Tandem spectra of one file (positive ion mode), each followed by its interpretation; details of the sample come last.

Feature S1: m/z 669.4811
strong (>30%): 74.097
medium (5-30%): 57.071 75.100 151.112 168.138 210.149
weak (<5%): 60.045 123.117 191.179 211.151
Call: Fragments with one fitting formula: 168.138 C10H18NO+, 151.112 C10H15O+, 74.097 C4H12N+. Ranked ion formulas (unconfirmed): C33H70N2O9P+ (score 0.16, explains 77%). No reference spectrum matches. It comes off at 10.7 min.

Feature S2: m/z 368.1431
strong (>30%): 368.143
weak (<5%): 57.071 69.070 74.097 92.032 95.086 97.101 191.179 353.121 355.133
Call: Fragments with one fitting formula: 97.101 C7H13+, 95.086 C7H11+, 74.097 C4H12N+. Ranked ion formulas (unconfirmed): C28H18N+ (score 0.69, explains 51%). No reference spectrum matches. It comes off at 11.0 min.

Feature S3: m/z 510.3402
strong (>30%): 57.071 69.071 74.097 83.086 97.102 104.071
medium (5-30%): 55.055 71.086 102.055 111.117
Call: Fragments with one fitting formula: 111.117 C8H15+, 104.071 C4H10NO2+, 102.055 C4H8NO2+, 97.102 C7H13+, 83.086 C6H11+, 74.097 C4H12N+. No confident formula. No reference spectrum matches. It comes off at 10.7 min.

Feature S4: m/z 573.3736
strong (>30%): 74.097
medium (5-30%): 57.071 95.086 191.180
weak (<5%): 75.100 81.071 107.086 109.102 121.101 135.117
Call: Fragments with one fitting formula: 95.086 C7H11+, 74.097 C4H12N+. Ranked ion formulas (unconfirmed): C29H53N2O9+ (score 0.10, explains 74%). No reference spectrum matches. It comes off at 10.9 min.

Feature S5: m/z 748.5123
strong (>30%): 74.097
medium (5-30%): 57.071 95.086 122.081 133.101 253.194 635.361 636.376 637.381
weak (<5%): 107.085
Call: Fragments with one fitting formula: 95.086 C7H11+, 74.097 C4H12N+. Ranked ion formulas (unconfirmed): C39H75NO10P+ (score 0.48, explains 56%). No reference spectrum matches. It comes off at 10.6 min.

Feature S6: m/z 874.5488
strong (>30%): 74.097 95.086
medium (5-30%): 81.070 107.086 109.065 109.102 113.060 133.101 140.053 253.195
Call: Fragments with one fitting formula: 113.060 C6H9O2+, 109.102 C8H13+, 109.065 C7H9O+, 107.086 C8H11+, 95.086 C7H11+, 81.070 C6H9+, 74.097 C4H12N+. No confident formula. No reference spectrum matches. It comes off at 10.9 min.

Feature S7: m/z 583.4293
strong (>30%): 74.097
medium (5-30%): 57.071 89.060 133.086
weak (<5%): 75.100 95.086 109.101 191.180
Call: Fragments with one fitting formula: 89.060 C4H9O2+, 74.097 C4H12N+. No confident formula. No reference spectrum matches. It comes off at 10.7 min.

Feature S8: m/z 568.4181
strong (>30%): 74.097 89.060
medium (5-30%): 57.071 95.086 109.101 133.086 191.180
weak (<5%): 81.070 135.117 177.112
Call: Fragments with one fitting formula: 109.101 C8H13+, 95.086 C7H11+, 89.060 C4H9O2+, 74.097 C4H12N+. Often a marker: 89.060 (polyethylene glycol unit); isomers are possible. No confident formula. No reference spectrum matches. It comes off at 10.9 min.

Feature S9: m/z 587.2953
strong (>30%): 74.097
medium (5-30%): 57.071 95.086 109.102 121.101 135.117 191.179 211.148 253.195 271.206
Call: Fragments with one fitting formula: 109.102 C8H13+, 95.086 C7H11+, 74.097 C4H12N+. No confident formula. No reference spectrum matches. It comes off at 10.7 min.

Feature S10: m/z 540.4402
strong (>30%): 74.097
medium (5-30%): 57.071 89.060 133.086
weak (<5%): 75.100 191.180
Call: Tentative composition C35H58NO3+. (p = 0.77). It comes off at 10.9 min.
Peaks: m/z 74.097 C4H12N+ | m/z 57.071 C4H9+

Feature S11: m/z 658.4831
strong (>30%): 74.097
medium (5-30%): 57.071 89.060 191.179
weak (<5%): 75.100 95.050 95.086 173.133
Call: Ranked ion formulas (unconfirmed): C43H64NO4+ (score 0.55, explains 82%). Assuming C43H64NO4+: main product ions: 191.179 C14H23+, 74.097 C4H12N+, 57.071 C4H9+. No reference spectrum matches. It comes off at 11.0 min.

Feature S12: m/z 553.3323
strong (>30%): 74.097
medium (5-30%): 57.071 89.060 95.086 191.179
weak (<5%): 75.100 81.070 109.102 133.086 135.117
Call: Fragments with one fitting formula: 95.086 C7H11+, 89.060 C4H9O2+, 74.097 C4H12N+. Ranked ion formulas (unconfirmed): C25H49N2O11+ (score 0.11, explains 86%). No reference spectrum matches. It comes off at 10.7 min.

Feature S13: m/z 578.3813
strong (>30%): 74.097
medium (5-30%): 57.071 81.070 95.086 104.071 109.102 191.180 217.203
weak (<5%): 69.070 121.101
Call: Ranked ion formulas (unconfirmed): C29H57NO8P+ (score 0.58, explains 85%). Top candidate: [M+H]+ of C29H56NO8P. Assuming C29H57NO8P+: assigned ions: 191.180 C14H23+, 109.102 C8H13+, 104.071 C4H10NO2+, 95.086 C7H11+, 81.070 C6H9+, 74.097 C4H12N+, 69.070 C5H9+, 57.071 C4H9+. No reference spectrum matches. It comes off at 10.9 min.

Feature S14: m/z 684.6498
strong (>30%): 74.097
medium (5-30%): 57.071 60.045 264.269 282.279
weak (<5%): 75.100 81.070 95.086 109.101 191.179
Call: Ion C42H86NO5+, likely [M+H]+ of C42H85NO5; structure open. (p = 0.97). It comes off at 10.6 min.
Peaks: m/z 282.279 C18H36NO+ | m/z 264.269 C18H34N+ | m/z 74.097 C4H12N+ | m/z 60.045 C2H6NO+ | m/z 57.071 C4H9+

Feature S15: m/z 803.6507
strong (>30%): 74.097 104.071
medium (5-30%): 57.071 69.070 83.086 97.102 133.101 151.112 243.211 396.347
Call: Fragments with one fitting formula: 151.112 C10H15O+, 104.071 C4H10NO2+, 97.102 C7H13+, 83.086 C6H11+, 74.097 C4H12N+. No confident formula. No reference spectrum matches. It comes off at 11.0 min.

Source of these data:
Source given for the study: environmental samples
Instrument: Q Exactive HF
Preparation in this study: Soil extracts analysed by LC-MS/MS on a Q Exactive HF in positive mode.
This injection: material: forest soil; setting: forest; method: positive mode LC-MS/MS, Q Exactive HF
Dataset: Tuebingen Forest Soil Meta-Metabolome
Keywords: Soil, Meta-Metabolome
